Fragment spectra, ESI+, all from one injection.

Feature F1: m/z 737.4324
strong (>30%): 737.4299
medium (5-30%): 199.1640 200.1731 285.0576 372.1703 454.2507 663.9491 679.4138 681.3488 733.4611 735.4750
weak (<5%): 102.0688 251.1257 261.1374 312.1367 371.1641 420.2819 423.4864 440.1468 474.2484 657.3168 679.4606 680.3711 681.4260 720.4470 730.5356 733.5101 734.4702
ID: Tentative composition C34H66NaO15+. This ion alone may not settle the call. Retention time: 5.6 min.

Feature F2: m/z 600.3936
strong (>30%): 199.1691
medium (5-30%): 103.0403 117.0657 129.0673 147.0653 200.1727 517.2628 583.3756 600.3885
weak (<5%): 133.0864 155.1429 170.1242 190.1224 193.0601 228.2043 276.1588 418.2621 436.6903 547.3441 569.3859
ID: Tentative composition C28H58NO12+. A better scan would help confirm this. Retention time: 5.6 min.
Peak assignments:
- 133.0864: C6H13O3+
- 147.0653: C6H11O4+
- 155.1429: C10H19O+
- 199.1691: C12H23O2+
- 276.1588: C16H22NO3+
- 547.3441: C28H51O10+ loss of 2 H2O + NH3
- 600.3885: C28H58NO12+ precursor

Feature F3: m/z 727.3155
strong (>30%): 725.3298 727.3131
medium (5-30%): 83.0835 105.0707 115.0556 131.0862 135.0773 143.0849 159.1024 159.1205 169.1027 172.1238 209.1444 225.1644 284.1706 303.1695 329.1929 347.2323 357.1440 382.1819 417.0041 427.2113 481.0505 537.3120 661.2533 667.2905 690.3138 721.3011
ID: Tentative composition C33H52NaO16+. This ion alone may not settle the call. Retention time: 5.4 min.

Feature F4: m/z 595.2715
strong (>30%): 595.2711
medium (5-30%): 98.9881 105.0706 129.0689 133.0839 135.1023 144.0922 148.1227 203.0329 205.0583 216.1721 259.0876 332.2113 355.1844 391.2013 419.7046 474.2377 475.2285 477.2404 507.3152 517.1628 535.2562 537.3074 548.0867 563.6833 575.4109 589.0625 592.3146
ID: Tentative composition C28H44NaO12+. Retention time: 5.5 min.

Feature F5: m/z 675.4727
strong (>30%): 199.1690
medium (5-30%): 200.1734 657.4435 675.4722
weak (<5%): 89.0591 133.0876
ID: [M+NH4]+ of C32H64O13; best candidate, uncertain: CCCCCCCCCC(=O)OCCOCCOCCOCCOCCOCCOCCOCCOCCOCCOCCO. Likely class: Fatty Acyls. The selected precursor is its M+1 isotope peak. Retention time: 5.6 min.

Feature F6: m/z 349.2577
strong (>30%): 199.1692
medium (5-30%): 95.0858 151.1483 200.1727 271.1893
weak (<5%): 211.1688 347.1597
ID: [M+H]+ of C18H36O6, probably 2-[2-[2-(2-hydroxyethoxy)ethoxy]ethoxy]ethyl decanoate, CCCCCCCCCC(=O)OCCOCCOCCOCCO. Likely class: Fatty Acyls. Retention time: 5.5 min.
Possible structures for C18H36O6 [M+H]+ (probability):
- 2-[2-[2-(2-hydroxyethoxy)ethoxy]ethoxy]ethyl decanoate, CCCCCCCCCC(=O)OCCOCCOCCOCCO 0.71
- none of these 0.29
Peak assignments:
- 95.0858: C7H11+
- 151.1483: C11H19+
- 199.1692: C12H23O2+
- 271.1893: C15H27O4+ loss of C3H10O2

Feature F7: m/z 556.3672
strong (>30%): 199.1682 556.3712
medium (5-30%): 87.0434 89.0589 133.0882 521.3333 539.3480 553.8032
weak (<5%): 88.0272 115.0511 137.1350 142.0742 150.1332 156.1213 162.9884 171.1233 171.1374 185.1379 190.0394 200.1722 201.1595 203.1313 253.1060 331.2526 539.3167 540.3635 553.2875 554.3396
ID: [M+NH4]+ of C26H50O11; best candidate, uncertain: CCCCCCCCCC(=O)OCCOCCOCCOCCOCCOCCOCCOCC(=O)O. Likely class: Carboxylic acids and derivatives. A better scan would help confirm this. Retention time: 5.6 min.
Possible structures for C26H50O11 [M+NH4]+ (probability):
- CCCCCCCCCC(=O)OCCOCCOCCOCCOCCOCCOCCOCC(=O)O 0.68
- none of these 0.32
Peak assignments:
- 87.0434: C4H7O2+
- 89.0589: C4H9O2+
- 171.1374: C10H19O2+
- 199.1682: C12H23O2+
- 521.3333: C26H49O10+ loss of H2O + NH3
- 556.3712: C26H54NO11+ precursor

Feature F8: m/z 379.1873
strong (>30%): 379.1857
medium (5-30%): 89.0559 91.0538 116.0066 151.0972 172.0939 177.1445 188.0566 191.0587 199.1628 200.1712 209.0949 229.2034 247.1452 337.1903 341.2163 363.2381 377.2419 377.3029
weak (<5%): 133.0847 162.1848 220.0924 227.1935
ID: Tentative composition C22H28NaO4+. A better scan would help confirm this. Retention time: 5.7 min.

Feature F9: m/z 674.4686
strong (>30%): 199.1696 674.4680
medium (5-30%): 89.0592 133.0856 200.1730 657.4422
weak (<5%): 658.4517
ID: [M+NH4]+ of C32H64O13, probably CCCCCCCCCC(=O)OCCOCCOCCOCCOCCOCCOCCOCCOCCOCCOCCO. Likely class: Fatty Acyls. Retention time: 5.6 min.
Possible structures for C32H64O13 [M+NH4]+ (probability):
- CCCCCCCCCC(=O)OCCOCCOCCOCCOCCOCCOCCOCCOCCOCCOCCO 0.76
- none of these 0.24
Peak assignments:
- 89.0592: C4H9O2+
- 133.0856: C6H13O3+
- 199.1696: C12H23O2+
- 657.4422: C32H65O13+ loss of NH3
- 674.4680: C32H68NO13+ precursor

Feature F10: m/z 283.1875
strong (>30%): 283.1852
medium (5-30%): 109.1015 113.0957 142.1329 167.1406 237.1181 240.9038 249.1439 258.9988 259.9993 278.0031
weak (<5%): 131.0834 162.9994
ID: Tentative composition C14H28NaO4+. Retention time: 5.5 min.

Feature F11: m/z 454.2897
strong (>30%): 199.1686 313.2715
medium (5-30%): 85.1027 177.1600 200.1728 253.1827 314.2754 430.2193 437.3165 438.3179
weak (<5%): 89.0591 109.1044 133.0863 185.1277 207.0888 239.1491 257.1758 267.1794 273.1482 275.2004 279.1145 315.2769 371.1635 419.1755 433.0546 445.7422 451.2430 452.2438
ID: Tentative composition C21H45NO7P+. A better scan would help confirm this. Retention time: 5.6 min.
Peak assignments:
- 133.0863: C6H13O3+
- 199.1686: C12H23O2+
- 275.2004: C18H27O2+
- 313.2715: C19H37O3+

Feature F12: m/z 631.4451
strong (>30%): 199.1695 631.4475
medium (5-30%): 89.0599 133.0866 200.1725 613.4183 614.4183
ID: Fragments with one fitting formula: 133.0866 C6H13O3+, 89.0599 C4H9O2+. Formula candidates: C40H59N2O4+ (score 0.18, explains 66%); C35H59N4O6+ (score 0.11, explains 71%). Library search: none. Retention time: 5.6 min.

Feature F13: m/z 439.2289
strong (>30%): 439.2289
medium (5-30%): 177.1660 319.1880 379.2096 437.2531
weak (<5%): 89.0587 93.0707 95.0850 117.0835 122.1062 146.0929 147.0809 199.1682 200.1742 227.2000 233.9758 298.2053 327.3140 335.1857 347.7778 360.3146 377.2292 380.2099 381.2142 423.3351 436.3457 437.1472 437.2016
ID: Tentative composition C21H36NaO8+. A better scan would help confirm this. Retention time: 5.7 min.
Peak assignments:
- 89.0587: C4H9O2+
- 95.0850: C7H11+
- 147.0809: C10H11O+
- 199.1682: C12H23O2+
- 227.2000: C14H27O2+
- 335.1857: C19H27O5+
- 377.2292: C20H34NaO5+ loss of CH2O3
- 439.2289: C21H36NaO8+ precursor

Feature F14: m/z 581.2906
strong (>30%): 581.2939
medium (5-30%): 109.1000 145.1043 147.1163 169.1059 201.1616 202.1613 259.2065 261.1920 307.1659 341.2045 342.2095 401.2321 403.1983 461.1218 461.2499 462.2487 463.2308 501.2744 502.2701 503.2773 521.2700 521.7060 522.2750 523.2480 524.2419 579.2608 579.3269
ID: Tentative composition C28H46NaO11+. A better scan would help confirm this. Retention time: 5.5 min.

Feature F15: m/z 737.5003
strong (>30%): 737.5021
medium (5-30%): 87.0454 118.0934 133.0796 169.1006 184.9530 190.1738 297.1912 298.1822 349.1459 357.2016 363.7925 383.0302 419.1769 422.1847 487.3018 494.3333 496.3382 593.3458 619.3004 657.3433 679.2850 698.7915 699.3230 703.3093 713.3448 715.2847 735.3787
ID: Ion formula C36H74NaO13+; adduct and structure open. This ion alone may not settle the call. Retention time: 5.5 min.

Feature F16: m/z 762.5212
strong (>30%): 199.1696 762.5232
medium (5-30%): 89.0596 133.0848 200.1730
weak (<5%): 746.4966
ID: [M+NH4]+ of C36H72O15, probably CCCCCCCCCC(=O)OCCOCCOCCOCCOCCOCCOCCOCCOCCOCCOCCOCCOCCO. Likely class: Fatty Acyls. Retention time: 5.6 min.
Possible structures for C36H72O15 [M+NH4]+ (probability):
- CCCCCCCCCC(=O)OCCOCCOCCOCCOCCOCCOCCOCCOCCOCCOCCOCCOCCO 0.73
- none of these 0.27
Peak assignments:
- 89.0596: C4H9O2+
- 133.0848: C6H13O3+
- 199.1696: C12H23O2+
- 762.5232: C36H76NO15+ precursor

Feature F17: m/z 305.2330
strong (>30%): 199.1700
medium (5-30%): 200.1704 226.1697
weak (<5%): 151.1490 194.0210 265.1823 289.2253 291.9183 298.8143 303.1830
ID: Tentative composition C16H33O5+. A better scan would help confirm this. Retention time: 5.5 min.
Possible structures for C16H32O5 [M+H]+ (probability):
- 2-[2-(2-hydroxyethoxy)ethoxy]ethyl decanoate, CCCCCCCCCC(=O)OCCOCCOCCO 0.15
- none of these 0.85
Peak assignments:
- 199.1700: C12H23O2+

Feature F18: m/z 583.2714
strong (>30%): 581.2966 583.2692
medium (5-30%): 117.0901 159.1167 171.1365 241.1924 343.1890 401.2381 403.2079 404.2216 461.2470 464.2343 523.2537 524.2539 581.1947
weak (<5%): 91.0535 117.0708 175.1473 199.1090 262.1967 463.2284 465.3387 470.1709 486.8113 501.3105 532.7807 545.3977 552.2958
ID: Tentative composition C27H44NaO12+. A better scan would help confirm this. Retention time: 5.5 min.
Peak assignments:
- 91.0535: C7H7+
- 117.0901: C6H13O2+
- 159.1167: C12H15+
- 171.1365: C10H19O2+
- 175.1473: C13H19+
- 199.1090: C12H16NaO+
- 343.1890: C19H28NaO4+
- 401.2381: C17H37O10+
- 403.2079: C21H32NaO6+
- 461.2470: C24H38NaO7+
- 463.2284: C23H36NaO8+
- 464.2343: C23H37NaO8+•
- 583.2692: C27H44NaO12+ precursor

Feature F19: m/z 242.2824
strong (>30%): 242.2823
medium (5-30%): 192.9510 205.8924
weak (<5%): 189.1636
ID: Tentative composition C16H36N+. A better scan would help confirm this. Retention time: 5.5 min.

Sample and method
Source: Homo sapiens
MS platform: maXis
Study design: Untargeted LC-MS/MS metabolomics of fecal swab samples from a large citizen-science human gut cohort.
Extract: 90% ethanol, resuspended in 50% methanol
Clinical group: unhealthy (not otherwise specified)
Material: feces
Data set: AmericanGut3K dataset
Keywords: Fecal
Accession: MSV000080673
